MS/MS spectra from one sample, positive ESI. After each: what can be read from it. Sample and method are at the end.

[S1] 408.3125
149.0235/1000 (C8H5O3+); 391.2863/589 (C24H39O4+ (NH3 lost));
167.0332/117; 279.1613/81 (C16H23O4+);
261.1461/29; 71.0875/24;
121.0299/21; 113.1326/21;
57.0733/16; 327.9674/14;
326.9637/13
Call: Ion C24H42NO4+, likely [M+NH4]+ of C24H38O4; structure open. Likely class: Benzene and substituted derivatives. Eluted at 211 s.
Structure candidates for C24H38O4 [M+NH4]+, most likely first: 30% Bis(2-ethylhexyl) terephthalate, CCCCC(CC)COC(=O)c1ccc(C(=O)OCC(CC)CCCC)cc1; 9% bis(2-ethylhexyl) benzene-1,3-dicarboxylate, CCCCC(CC)COC(=O)c1cccc(C(=O)OCC(CC)CCCC)c1; 6% dioctyl benzene-1,4-dicarboxylate, CCCCCCCCOC(=O)c1ccc(C(=O)OCCCCCCCC)cc1; 4% bis(6-methylheptyl) benzene-1,3-dicarboxylate, CC(C)CCCCCOC(=O)c1cccc(C(=O)OCCCCCC(C)C)c1; 4% dioctyl benzene-1,3-dicarboxylate, CCCCCCCCOC(=O)c1cccc(C(=O)OCCCCCCCC)c1; 47% none of these

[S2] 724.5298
724.5284/1000 (precursor); 583.5091/725 (C39H67O3+);
337.2733/133 (C21H37O3+); 388.2650/65;
335.2580/48 (C21H35O3+); 599.5038/39 (C39H67O4+);
390.2762/32 (C20H41NO4P+); 581.6614/23;
609.5373/19; 460.2771/18;
364.2624/18; 184.0770/9;
475.0038/8; 565.5186/8
Call: Best ion formula, uncertain: C41H75NO7P+. Likely class: Glycerophospholipids. A better scan would help confirm this. Eluted at 385 s.

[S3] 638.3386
621.3108/1000 (C33H51O7P2+ (NH3 lost)); 565.2485/377 (C29H43O7P2+ (C4H11N lost));
509.1855/337 (C25H35O7P2+); 453.1232/137 (C21H27O7P2+);
638.3376/131 (precursor); 335.1782/120;
279.1153/88; 271.2068/77 (C19H27O+);
223.0522/73 (C11H12O3P+); 397.0610/35;
215.1434/31; 433.1552/22;
619.3302/19; 243.1749/15
Call: Best ion formula, uncertain: C33H54NO7P2+. Eluted at 285 s.
Structure candidates for C33H50O7P2 [M+NH4]+, most likely first: 39% CC(C)(C)c1ccc(OP2OCC3(CO2)COP(=O)(Oc2ccc(C(C)(C)C)cc2C(C)(C)C)OC3)c(C(C)(C)C)c1; 61% none of these

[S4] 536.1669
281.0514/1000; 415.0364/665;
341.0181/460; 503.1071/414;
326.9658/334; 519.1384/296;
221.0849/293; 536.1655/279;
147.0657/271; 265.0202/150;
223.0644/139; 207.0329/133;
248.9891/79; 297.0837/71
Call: Likely siloxane background ion. Eluted at 412 s.

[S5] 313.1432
149.0239/1000 (C8H5O3+); 91.0542/792 (C7H7+);
205.0879/419 (C12H13O3+); 313.1450/362 (precursor);
250.9617/120; 73.0514/92;
105.0285/69; 310.9759/59;
65.0419/41; 252.9373/27;
73.0478/14
Call: Likely Benzyl butyl phthalate, CCCCOC(=O)c1ccccc1C(=O)OCc1ccccc1 or a close isomer (C19H20O4, [M+H]+). Likely class: Benzene and substituted derivatives. Eluted at 249 s.
Structure candidates for C19H20O4 [M+H]+, most likely first: 44% Benzyl butyl phthalate, CCCCOC(=O)c1ccccc1C(=O)OCc1ccccc1; 56% none of these

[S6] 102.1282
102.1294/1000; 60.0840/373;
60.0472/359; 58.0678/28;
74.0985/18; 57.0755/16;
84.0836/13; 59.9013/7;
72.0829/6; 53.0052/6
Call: Best ion formula, uncertain: C6H16N+. Eluted at 471 s.

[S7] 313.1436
149.0233/1000 (C8H5O3+); 313.1451/865 (precursor);
91.0550/784 (C7H7+); 205.0899/322;
271.9314/56; 235.1413/52;
121.0269/47; 268.8724/28;
59.0677/26; 101.0350/26;
183.1018/23; 65.0385/23;
65.0449/21; 294.9220/15
Call: Likely Benzyl butyl phthalate, CCCCOC(=O)c1ccccc1C(=O)OCc1ccccc1 or a close isomer (C19H20O4, [M+H]+). Likely class: Benzene and substituted derivatives. Eluted at 1078 s.
Structure candidates for C19H20O4 [M+H]+, most likely first: 45% Benzyl butyl phthalate, CCCCOC(=O)c1ccccc1C(=O)OCc1ccccc1; 55% none of these

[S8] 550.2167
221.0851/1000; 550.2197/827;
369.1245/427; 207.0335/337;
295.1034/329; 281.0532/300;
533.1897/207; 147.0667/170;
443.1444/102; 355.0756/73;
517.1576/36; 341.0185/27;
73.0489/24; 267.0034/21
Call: Likely siloxane background ion. Eluted at 458 s.

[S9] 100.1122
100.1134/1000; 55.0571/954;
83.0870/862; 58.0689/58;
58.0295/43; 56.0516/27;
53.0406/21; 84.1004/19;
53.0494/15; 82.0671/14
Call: Best ion formula, uncertain: C6H14N+. A better scan would help confirm this. Eluted at 667 s.

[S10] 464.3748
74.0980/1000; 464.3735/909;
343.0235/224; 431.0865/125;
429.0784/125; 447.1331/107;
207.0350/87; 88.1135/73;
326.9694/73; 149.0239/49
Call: Best ion formula, uncertain: C28H50NO4+. A better scan would help confirm this. Eluted at 491 s.

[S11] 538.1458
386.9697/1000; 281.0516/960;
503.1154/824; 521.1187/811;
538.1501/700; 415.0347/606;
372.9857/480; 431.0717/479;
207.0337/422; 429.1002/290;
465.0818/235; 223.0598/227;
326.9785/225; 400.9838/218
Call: Likely siloxane background ion. A better scan would help confirm this. Eluted at 293 s.

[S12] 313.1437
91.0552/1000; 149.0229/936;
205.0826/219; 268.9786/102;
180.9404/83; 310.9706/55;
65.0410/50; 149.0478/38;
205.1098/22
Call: The ion is C19H21O4+. A better scan would help confirm this. Eluted at 318 s.

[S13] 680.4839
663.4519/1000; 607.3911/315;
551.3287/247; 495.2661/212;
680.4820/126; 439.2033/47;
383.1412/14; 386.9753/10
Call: The ion is C42H67NO4P+. Eluted at 449 s.

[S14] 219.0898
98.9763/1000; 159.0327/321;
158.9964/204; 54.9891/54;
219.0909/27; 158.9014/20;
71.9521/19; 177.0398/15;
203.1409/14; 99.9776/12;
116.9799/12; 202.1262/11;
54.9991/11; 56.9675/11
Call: Likely metal adduct ion. Eluted at 1078 s.

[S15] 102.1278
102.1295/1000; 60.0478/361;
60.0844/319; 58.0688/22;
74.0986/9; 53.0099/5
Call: Best ion formula, uncertain: C6H16N+. Eluted at 243 s.

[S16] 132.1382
132.1386/1000 (precursor); 86.0976/722 (C5H12N+ (C2H6O lost));
58.0686/121; 100.1142/53;
115.1342/41; 90.0910/36 (C4H12NO+ (C3H6 lost));
114.1259/36; 114.1343/25;
115.0871/20; 115.0939/20;
74.0605/16; 90.1036/16;
87.0397/15; 113.9536/13
Call: Ion C7H18NO+, likely [M+H]+ of C7H17NO; structure open. Likely class: Organonitrogen compounds. A better scan would help confirm this. Eluted at 233 s.

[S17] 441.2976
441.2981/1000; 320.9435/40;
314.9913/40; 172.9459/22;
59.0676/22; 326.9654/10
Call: The ion is C26H42NaO4+. Another ion of the same compound would help confirm this. Eluted at 293 s.

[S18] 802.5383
802.5374/1000 (precursor); 743.4645/186 (C41H69NaO8P+ (C3H9N lost));
619.4713/171; 597.4903/15;
146.9817/9 (C2H5NaO4P+); 184.0750/8;
487.2269/5
Call: Likely the lipid PC 36:5 (C44H78NO8P, [M+Na]+). Eluted at 352 s.

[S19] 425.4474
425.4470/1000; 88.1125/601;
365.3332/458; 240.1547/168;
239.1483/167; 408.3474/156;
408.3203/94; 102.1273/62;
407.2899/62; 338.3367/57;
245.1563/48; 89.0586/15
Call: Small ions: 102.1273 C6H16N+, 88.1125 C5H14N+. Eluted at 251 s.

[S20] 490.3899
490.3894/1000 (precursor); 100.1119/580 (C6H14N+);
88.1143/125; 407.2482/115;
370.3553/110; 455.3452/87;
83.0889/57; 473.3287/54;
317.1125/53; 391.2885/39;
102.1239/35; 167.0330/29;
123.0833/28; 149.0199/20
Call: Ion C30H52NO4+, likely [M+H]+ of C30H51NO4; structure open. A better scan would help confirm this. Eluted at 668 s.

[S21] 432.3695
341.3046/1000 (C21H41O3+ (C3H9NO2 lost)); 415.3463/685 (C24H47O5+ (NH3 lost));
432.3717/298 (precursor); 131.0700/189 (C6H11O3+);
415.2124/153; 397.3324/102 (C24H45O4+ (H2O + NH3 lost));
75.0450/49 (C3H7O2+); 313.9806/48;
88.1138/47; 57.0366/43;
415.2471/43; 299.2954/39;
327.9780/37; 119.0843/31
Call: Best ion formula, uncertain: C24H50NO5+. Eluted at 247 s.

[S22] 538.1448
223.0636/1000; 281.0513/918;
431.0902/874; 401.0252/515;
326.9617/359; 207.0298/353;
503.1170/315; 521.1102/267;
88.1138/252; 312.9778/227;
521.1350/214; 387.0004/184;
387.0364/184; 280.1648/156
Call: Likely siloxane background ion. A better scan would help confirm this. Eluted at 263 s.

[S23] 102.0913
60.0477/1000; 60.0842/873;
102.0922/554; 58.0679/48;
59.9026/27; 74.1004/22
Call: Best ion formula, uncertain: C5H12NO+. Eluted at 313 s.

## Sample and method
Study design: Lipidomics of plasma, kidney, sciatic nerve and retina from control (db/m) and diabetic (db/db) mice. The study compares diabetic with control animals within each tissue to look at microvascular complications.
Run type: pooled QC
Title: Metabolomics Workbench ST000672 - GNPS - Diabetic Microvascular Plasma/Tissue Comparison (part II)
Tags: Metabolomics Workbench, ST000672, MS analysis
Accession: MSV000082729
